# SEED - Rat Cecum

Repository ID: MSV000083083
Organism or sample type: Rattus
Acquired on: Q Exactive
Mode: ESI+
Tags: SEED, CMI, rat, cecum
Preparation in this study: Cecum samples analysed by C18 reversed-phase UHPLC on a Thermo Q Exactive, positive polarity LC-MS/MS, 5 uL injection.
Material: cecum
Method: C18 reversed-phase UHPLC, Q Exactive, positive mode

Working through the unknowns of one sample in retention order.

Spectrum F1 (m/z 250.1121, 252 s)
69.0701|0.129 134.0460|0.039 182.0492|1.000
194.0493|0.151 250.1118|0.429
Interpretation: [M+H]+ of C11H15N5S; best candidate, uncertain: N-(3-methylbut-2-enyl)-2-methylsulfanyl-7H-purin-6-amine, CSc1nc(NCC=C(C)C)c2[nH]cnc2n1. (p = 0.62).
Peak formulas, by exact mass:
69.0701 = C5H9+
182.0492 = C6H8N5S+
194.0493 = C7H8N5S+
250.1118 = C11H16N5S+ precursor
Possible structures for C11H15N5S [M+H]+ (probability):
N-(3-methylbut-2-enyl)-2-methylsulfanyl-7H-purin-6-amine, CSc1nc(NCC=C(C)C)c2[nH]cnc2n1 (62%)
something else (38%)

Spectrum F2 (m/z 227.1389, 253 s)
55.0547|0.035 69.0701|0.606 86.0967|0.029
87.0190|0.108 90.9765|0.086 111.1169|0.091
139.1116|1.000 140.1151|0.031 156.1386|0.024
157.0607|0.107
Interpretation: [M+H]+ of C11H18N2O3; best candidate, uncertain: pentobarbital, CCCC(C)C1(CC)C(=O)NC(=O)NC1=O. Likely class: Diazines. (p = 0.66).
Peak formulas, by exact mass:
69.0701 = C5H9+
87.0190 = C2H3N2O2+
111.1169 = C8H15+
139.1116 = C9H15O+
157.0607 = C6H9N2O3+
Possible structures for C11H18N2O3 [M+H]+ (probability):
pentobarbital, CCCC(C)C1(CC)C(=O)NC(=O)NC1=O (66%)
Amobarbital, CCC1(CCC(C)C)C(=O)N=C(O)NC1=O (20%)
something else (14%)

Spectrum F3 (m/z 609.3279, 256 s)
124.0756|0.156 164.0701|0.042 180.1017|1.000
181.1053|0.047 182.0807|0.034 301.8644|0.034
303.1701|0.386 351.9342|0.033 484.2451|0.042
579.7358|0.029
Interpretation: Ion C33H45N4O7+, likely [M+H]+ of C33H44N4O7; structure open. Likely class: Tetrapyrroles and derivatives. (p = 0.86).
Peak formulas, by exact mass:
124.0756 = C7H10NO+
164.0701 = C9H10NO2+
180.1017 = C10H14NO2+
303.1701 = C17H23N2O3+
Possible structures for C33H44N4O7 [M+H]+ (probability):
CCC1=C(C)C(Cc2[nH]c(Cc3[nH]c(CC4NC(=O)C(C)=C4CCO)c(C)c3CCC(=O)O)c(CCC(=O)O)c2C)NC1=O (30%)
CC=C1C(=O)NC(Cc2[nH]c(Cc3[nH]c(=CC4NC(=O)C(C)C4CC)c(=CO)c3CCC(=O)O)c(CCC(=O)O)c2C)C1C (4%)
CCC1C(=O)NC(Cc2[nH]c(Cc3[nH]c(C=C4NC(=O)C(C)C4CC)c(C)c3CCC(=O)O)c(CCC(=O)O)c2C)C1=CO (4%)
something else (62%)

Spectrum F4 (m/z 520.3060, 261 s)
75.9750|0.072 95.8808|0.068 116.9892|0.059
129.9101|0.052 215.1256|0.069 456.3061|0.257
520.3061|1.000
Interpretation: Tentative composition C27H47NNaO5S+.

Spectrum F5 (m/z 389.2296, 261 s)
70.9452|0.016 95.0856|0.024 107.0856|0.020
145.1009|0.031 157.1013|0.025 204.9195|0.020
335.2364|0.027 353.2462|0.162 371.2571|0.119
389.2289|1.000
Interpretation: Tentative composition C21H34NaO5+. This scan alone may not settle the call.

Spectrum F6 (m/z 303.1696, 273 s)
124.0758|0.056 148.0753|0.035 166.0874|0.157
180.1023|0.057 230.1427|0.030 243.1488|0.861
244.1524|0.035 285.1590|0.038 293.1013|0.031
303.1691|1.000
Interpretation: [M+H]+ of C17H22N2O3; a weak lead is CCC1=C(C)C(=O)NC1=Cc1[nH]c(C)c(CCC(=O)O)c1C or something close to it. Likely class: Tetrapyrroles and derivatives. (p = 0.52).
Peak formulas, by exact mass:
124.0758 = C7H10NO+
148.0753 = C9H10NO+
180.1023 = C10H14NO2+
243.1488 = C15H19N2O+
285.1590 = C17H21N2O2+
303.1691 = C17H23N2O3+ precursor
Possible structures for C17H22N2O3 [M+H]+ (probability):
CCC1=C(C)C(=O)NC1=Cc1[nH]c(C)c(CCC(=O)O)c1C (29%)
CCC1=C(CC)C(=Cc2[nH]cc(CCC(=O)O)c2C)NC1=O (5%)
CCC1=C(C)C(=O)NC1=Cc1cc(C)c(CCCC(=O)O)[nH]1 (4%)
something else (62%)

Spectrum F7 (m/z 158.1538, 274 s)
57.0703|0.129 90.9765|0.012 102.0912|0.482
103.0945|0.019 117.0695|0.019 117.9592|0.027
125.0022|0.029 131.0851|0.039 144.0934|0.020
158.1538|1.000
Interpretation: Ion C9H20NO+, likely [M+H]+ of C9H19NO; structure open. This scan alone may not settle the call. (p = 0.93).
Peak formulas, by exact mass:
57.0703 = C4H9+
102.0912 = C5H12NO+
158.1538 = C9H20NO+ precursor

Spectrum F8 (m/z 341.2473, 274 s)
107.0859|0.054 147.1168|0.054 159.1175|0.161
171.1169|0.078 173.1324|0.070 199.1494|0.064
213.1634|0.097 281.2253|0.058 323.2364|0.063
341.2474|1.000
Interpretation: Ion C23H33O2+, likely [M+H-2H2O]+ of C23H36O4; structure open. (p = 0.85).
Peak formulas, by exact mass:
107.0859 = C8H11+
147.1168 = C11H15+
159.1175 = C12H15+
171.1169 = C13H15+
173.1324 = C13H17+
213.1634 = C16H21+
281.2253 = C21H29+
323.2364 = C23H31O+
341.2474 = C23H33O2+ precursor
Possible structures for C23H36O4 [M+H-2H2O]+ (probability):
CC(CC(=O)O)C1CCC2C3C=CC4CC(O)CCC4(C)C3CC(O)C12C (8%)
CC(CC(=O)O)C1C=CC2C3C(O)CC4CC(O)CCC4(C)C3CCC12C (in silico) (5%)
something else (87%)

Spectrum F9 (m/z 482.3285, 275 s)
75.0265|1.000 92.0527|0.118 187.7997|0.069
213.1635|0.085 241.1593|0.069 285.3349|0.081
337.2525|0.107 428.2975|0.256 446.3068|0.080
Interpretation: [M+H]+ of C27H47NO4S; a weak lead is CSCCNC(=O)CCC(C)C1CCC2C3C(O)C(O)C4CC(O)CCC4(C)C3CCC12C or something close to it. Likely class: Steroids and steroid derivatives. (p = 0.51).
Peak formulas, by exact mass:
75.0265 = C3H7S+
92.0527 = C3H10NS+
213.1635 = C16H21+
241.1593 = C17H21O+
337.2525 = C24H33O+
428.2975 = C27H42NOS+
446.3068 = C27H44NO2S+
Possible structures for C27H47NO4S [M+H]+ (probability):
CSCCNC(=O)CCC(C)C1CCC2C3C(O)C(O)C4CC(O)CCC4(C)C3CCC12C (41%)
CSCCNC(=O)CCC(C)C1CCC2C3C(O)CC4CC(O)CCC4(C)C3CC(O)C12C (23%)
something else (36%)

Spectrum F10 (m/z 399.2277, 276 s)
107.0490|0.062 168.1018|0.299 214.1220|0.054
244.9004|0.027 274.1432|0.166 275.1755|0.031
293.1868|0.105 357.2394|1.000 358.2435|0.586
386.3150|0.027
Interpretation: Tentative composition C23H31N2O4+. This scan alone may not settle the call. Much of the strong signal is not assigned to this ion.

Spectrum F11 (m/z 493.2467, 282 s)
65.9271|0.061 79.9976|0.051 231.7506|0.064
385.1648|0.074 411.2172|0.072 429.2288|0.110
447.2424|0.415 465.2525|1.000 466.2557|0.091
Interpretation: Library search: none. Tentative formulas, best first: C24H37N4O5S+ (77% of fragment height). Neutral losses: CO to 465.2525, CH2O2 to 447.2424.

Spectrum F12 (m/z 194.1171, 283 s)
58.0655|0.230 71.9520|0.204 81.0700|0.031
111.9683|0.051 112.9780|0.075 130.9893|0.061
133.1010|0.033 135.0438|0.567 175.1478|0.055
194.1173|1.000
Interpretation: Ion C11H16NO2+, likely [M]+ of C11H16NO2; structure open. (p = 0.80).
Peak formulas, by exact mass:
58.0655 = C3H8N+
81.0700 = C6H9+
133.1010 = C10H13+
135.0438 = C8H7O2+
194.1173 = C11H16NO2+ precursor
Possible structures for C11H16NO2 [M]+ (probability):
(4-carboxyphenyl)methyl-trimethylazanium, C[N+](C)(C)Cc1ccc(C(=O)O)cc1 (48%)
(3-carboxyphenyl)methyl-trimethylazanium, C[N+](C)(C)Cc1cccc(C(=O)O)c1 (3%)
something else (49%)

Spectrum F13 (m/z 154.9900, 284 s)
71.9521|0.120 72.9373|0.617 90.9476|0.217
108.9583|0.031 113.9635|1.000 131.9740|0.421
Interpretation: Likely inorganic or metal-containing ion. (p = 0.80)

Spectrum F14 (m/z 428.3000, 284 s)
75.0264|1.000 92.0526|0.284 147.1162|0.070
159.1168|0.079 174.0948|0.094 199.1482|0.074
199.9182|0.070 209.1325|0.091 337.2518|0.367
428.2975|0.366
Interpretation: Tentative composition C27H42NOS+. (p = 0.51).
Peak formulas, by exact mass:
75.0264 = C3H7S+
92.0526 = C3H10NS+
147.1162 = C11H15+
159.1168 = C12H15+
174.0948 = C8H16NOS+
199.1482 = C15H19+
209.1325 = C16H17+
337.2518 = C24H33O+
428.2975 = C27H42NOS+ precursor
Possible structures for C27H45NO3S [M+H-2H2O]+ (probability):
CSCCNC(=O)CCC(C)C1CCC2C3C=CC4CC(O)CCC4(C)C3CC(O)C12C (in silico) (19%)
something else (81%)

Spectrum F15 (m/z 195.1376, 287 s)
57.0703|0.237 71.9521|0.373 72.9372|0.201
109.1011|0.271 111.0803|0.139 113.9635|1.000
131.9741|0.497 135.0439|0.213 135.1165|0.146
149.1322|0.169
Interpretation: Ion C12H19O2+, likely [M+H]+ of C12H18O2; structure open. Much of the strong signal is not assigned to this ion.

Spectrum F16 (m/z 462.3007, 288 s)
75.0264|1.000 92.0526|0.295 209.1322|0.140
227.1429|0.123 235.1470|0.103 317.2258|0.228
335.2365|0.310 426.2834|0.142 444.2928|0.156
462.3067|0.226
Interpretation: [M+H-H2O]+ of C27H45NO4S; best candidate, uncertain: CSCCNC(=O)CCC(C)C1CCC2C3C(=O)CC4CC(O)CCC4(C)C3CC(O)C12C. (p = 0.58).
Peak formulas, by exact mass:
75.0264 = C3H7S+
92.0526 = C3H10NS+
209.1322 = C16H17+
227.1429 = C16H19O+
235.1470 = C18H19+
317.2258 = C24H29+
335.2365 = C24H31O+
426.2834 = C27H40NOS+
444.2928 = C27H42NO2S+
462.3067 = C27H44NO3S+ precursor
Possible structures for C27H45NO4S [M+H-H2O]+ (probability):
CSCCNC(=O)CCC(C)C1CCC2C3C(=O)CC4CC(O)CCC4(C)C3CC(O)C12C (58%)
something else (42%)

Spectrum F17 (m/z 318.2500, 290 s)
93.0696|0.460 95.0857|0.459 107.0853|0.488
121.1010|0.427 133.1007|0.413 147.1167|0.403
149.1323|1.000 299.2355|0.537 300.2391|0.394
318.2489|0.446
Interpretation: Tentative composition C21H33O2+. The selected precursor is its M+1 isotope peak. (p = 0.83)

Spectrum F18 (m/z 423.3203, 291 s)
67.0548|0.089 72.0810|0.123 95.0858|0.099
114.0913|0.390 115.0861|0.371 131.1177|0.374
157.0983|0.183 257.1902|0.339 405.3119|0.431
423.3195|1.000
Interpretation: Ion C24H43N2O4+, likely [M+H]+ of C24H42N2O4; structure open. (p = 0.86).
Peak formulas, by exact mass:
67.0548 = C5H7+
72.0810 = C4H10N+
95.0858 = C7H11+
114.0913 = C6H12NO+
115.0861 = C5H11N2O+
131.1177 = C6H15N2O+
405.3119 = C24H41N2O3+
423.3195 = C24H43N2O4+ precursor

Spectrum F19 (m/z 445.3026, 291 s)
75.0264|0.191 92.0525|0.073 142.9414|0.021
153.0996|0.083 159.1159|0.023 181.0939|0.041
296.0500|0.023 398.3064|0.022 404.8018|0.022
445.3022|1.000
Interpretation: Tentative composition C24H42N2NaO4+. This scan alone may not settle the call.

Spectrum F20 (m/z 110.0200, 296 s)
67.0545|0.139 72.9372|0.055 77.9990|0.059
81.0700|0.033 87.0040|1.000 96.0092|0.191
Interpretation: Likely magnesium adduct ion: MgC2H4N3O+. This scan alone may not settle the call. (p = 0.90)

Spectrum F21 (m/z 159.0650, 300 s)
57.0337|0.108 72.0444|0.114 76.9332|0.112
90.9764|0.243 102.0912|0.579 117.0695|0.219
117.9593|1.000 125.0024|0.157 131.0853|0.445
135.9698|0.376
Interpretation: Likely inorganic or metal-containing ion. This scan alone may not settle the call. (p = 0.78)

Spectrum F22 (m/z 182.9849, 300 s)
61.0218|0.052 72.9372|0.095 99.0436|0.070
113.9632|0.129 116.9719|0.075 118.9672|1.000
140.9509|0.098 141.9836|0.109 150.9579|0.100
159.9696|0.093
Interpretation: Likely inorganic or metal-containing ion. (p = 0.80)

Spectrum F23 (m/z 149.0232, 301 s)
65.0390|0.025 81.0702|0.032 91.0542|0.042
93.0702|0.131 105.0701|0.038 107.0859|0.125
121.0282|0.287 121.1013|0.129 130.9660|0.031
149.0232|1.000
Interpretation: Composition C8H5O3+; not identified further.

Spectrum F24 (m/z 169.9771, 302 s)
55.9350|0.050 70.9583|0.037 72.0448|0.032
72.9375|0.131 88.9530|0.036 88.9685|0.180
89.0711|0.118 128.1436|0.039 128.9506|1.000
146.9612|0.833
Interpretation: Likely inorganic or metal-containing ion. (p = 0.80)

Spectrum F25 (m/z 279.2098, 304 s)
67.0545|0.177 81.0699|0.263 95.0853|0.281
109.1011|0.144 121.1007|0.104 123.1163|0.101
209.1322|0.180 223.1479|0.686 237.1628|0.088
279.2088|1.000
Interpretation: Tentative composition C21H27+. This ion alone may not settle the call. (p = 0.78).
Peak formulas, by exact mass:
67.0545 = C5H7+
81.0699 = C6H9+
95.0853 = C7H11+
109.1011 = C8H13+
121.1007 = C9H13+
123.1163 = C9H15+
209.1322 = C16H17+
223.1479 = C17H19+
237.1628 = C18H21+
279.2088 = C21H27+ precursor

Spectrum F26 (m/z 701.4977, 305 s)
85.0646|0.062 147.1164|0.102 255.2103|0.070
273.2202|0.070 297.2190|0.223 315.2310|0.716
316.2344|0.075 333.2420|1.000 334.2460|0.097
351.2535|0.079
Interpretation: Tentative composition C42H69O8+. Likely class: Steroids and steroid derivatives. (p = 0.78).
Peak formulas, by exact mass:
85.0646 = C5H9O+
147.1164 = C11H15+
255.2103 = C19H27+
273.2202 = C19H29O+
315.2310 = C21H31O2+
333.2420 = C21H33O3+
351.2535 = C21H35O4+

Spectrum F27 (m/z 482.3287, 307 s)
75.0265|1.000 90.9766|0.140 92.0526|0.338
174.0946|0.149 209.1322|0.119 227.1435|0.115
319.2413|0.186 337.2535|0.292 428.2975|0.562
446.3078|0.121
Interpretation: [M+H]+ of C27H47NO4S; best candidate, uncertain: CSCCNC(=O)CCC(C)C1CCC2C3C(O)CC4CC(O)CCC4(C)C3CC(O)C12C. Likely class: Steroids and steroid derivatives. (p = 0.53).
Peak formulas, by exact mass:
75.0265 = C3H7S+
92.0526 = C3H10NS+
174.0946 = C8H16NOS+
209.1322 = C16H17+
227.1435 = C16H19O+
319.2413 = C24H31+
337.2535 = C24H33O+
428.2975 = C27H42NOS+
446.3078 = C27H44NO2S+
Possible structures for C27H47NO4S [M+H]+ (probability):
CSCCNC(=O)CCC(C)C1CCC2C3C(O)CC4CC(O)CCC4(C)C3CC(O)C12C (53%)
CSCCNC(=O)CCC(C)C1CCC2C3C(O)C(O)C4CC(O)CCC4(C)C3CCC12C (23%)
something else (24%)

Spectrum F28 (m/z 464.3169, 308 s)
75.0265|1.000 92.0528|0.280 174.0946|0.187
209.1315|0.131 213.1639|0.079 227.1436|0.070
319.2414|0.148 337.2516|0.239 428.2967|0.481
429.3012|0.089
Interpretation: Tentative composition C27H46NO3S+. This scan alone may not settle the call. (p = 0.73).
Peak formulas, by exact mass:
75.0265 = C3H7S+
92.0528 = C3H10NS+
174.0946 = C8H16NOS+
209.1315 = C16H17+
213.1639 = C16H21+
227.1436 = C16H19O+
319.2414 = C24H31+
337.2516 = C24H33O+
428.2967 = C27H42NOS+
Possible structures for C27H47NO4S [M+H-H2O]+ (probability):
CSCCNC(=O)CCC(C)C1CCC2C3C(O)CC4CC(O)CCC4(C)C3CC(O)C12C (36%)
CSCCNC(=O)CCC(C)C1CCC2C3C(O)C(O)C4CC(O)CCC4(C)C3CCC12C (6%)
something else (58%)

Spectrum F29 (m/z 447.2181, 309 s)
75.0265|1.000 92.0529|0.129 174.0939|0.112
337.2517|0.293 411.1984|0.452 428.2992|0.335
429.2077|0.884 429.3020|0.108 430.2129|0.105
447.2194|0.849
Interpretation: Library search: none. Tentative formulas, best first: C25H35O5S+ (53% of fragment height). Neutral losses: H2O to 429.2077.

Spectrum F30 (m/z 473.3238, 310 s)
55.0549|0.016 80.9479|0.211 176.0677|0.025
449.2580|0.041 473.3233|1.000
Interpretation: Tentative composition C29H45O5+. This scan alone may not settle the call.

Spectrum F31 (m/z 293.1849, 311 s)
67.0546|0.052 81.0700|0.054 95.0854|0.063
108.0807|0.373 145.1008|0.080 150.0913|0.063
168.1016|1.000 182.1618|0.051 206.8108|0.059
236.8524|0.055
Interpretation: Composition C16H25N2O3+; not identified further. This scan alone may not settle the call. (p = 0.94).
Peak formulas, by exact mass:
67.0546 = C5H7+
81.0700 = C6H9+
95.0854 = C7H11+
108.0807 = C7H10N+
145.1008 = C11H13+
150.0913 = C9H12NO+
168.1016 = C9H14NO2+

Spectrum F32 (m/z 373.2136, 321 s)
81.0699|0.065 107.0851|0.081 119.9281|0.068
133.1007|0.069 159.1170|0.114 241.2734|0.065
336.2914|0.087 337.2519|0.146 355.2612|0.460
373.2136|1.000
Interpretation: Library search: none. No confident formula. By mass alone: 159.1170 C12H15+, 133.1007 C10H13+, 107.0851 C8H11+, 81.0699 C6H9+.

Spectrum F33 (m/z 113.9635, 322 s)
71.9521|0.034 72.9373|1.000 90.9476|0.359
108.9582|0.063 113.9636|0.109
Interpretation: Likely iron adduct ion: FeC2H4NO+. (p = 0.97)

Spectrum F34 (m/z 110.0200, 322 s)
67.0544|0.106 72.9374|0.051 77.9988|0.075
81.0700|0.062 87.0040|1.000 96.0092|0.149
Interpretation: Likely magnesium adduct ion: MgC2H4N3O+. This scan alone may not settle the call. (p = 0.90)
